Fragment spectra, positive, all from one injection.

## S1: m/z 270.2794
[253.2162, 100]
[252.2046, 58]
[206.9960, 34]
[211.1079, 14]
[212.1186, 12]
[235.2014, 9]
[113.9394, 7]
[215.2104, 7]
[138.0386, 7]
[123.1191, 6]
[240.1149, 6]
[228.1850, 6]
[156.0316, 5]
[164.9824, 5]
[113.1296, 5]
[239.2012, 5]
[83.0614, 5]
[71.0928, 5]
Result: Ion formula probably C17H36NO+. A better scan would help confirm this. tR 40.9 min.

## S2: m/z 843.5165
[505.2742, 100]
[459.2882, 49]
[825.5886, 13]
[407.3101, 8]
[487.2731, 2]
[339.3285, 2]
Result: Composition C46H77NaO10P+; not identified further. A better scan would help confirm this. tR 41.0 min.

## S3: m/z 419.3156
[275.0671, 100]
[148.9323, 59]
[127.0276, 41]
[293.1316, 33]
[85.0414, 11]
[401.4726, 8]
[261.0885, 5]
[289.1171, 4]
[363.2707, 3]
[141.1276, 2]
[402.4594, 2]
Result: Composition C26H43O4+; not identified further. A better scan would help confirm this. Much of the strong signal is not assigned to this ion. tR 41.0 min.

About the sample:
Sample origin: Homo sapiens
Mass spectrometer: LTQ Orbitrap Velos
Sample: method: lipidomics, positive mode; treatment: mock infection; time: 12 hours; material: Calu-3 2B4 cells
Title: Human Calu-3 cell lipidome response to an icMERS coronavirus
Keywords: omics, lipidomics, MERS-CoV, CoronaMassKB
